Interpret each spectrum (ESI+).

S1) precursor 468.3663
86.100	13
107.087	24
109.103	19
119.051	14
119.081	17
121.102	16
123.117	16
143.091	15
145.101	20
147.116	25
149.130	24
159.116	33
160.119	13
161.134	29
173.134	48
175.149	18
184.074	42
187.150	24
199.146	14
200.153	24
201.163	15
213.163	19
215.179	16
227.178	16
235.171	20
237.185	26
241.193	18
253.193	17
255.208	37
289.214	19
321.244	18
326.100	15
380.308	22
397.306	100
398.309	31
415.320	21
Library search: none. Formula: undetermined. By mass alone: 161.134 C12H17+, 123.117 C9H15+, 121.102 C9H13+, 107.087 C8H11+. Retention 2.9 min.

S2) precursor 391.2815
87.046	10
93.072	7
95.085	7	C7H11+
107.047	9
109.101	7	C8H13+
119.081	6
122.077	8
123.097	8
128.105	7
135.134	7
137.097	5	C9H13O+
147.119	11
148.118	6
149.027	12
157.104	6
165.092	100	C10H13O2+
166.096	4
167.097	7
179.034	5	C9H7O4+
180.098	7
184.061	7
195.118	6	C15H15+
248.033	8
333.164	6
337.255	7	C24H33O+ loss of 3 H2O
355.274	6
389.201	6
389.249	5
Ion formula probably C24H39O4+. Estimated probability 0.59. Retention 4.6 min.
Candidates for C24H38O4 [M+H]+, with the chance of each: 9'-Carboxy-alpha-chromanol, Cc1c(C)c2c(c(C)c1O)CCC(C)(CCCC(C)CCCC(C)C(=O)O)O2 (0.40) | other (0.60)

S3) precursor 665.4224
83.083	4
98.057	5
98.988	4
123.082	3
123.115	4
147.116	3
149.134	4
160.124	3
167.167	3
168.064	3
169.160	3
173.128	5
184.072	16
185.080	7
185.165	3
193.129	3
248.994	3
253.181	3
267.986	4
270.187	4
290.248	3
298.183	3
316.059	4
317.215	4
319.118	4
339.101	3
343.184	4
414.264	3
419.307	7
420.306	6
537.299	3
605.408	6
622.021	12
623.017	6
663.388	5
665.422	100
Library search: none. Formula: undetermined. By mass alone: 169.160 C11H21O+, 149.134 C11H17+, 123.082 C8H11O+. Retention 5.1 min.

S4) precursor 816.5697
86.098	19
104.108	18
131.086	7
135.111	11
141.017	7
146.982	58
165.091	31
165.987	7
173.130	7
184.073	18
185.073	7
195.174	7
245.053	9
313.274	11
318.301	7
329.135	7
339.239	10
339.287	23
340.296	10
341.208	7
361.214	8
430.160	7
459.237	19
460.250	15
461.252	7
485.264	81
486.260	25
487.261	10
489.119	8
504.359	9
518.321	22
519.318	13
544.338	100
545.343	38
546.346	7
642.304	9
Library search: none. Formula: undetermined. By mass alone: 131.086 C10H11+, 104.108 C5H14NO+, 86.098 C5H12N+. Retention 3.7 min.

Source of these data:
Organism or sample type: Mus musculus
Mass spectrometer: impact
Sample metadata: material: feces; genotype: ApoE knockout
Data set: ApoE-Knockout Mice Hypoxia Antibiotics
Tags: Fecal, Mouse, Hypoxia
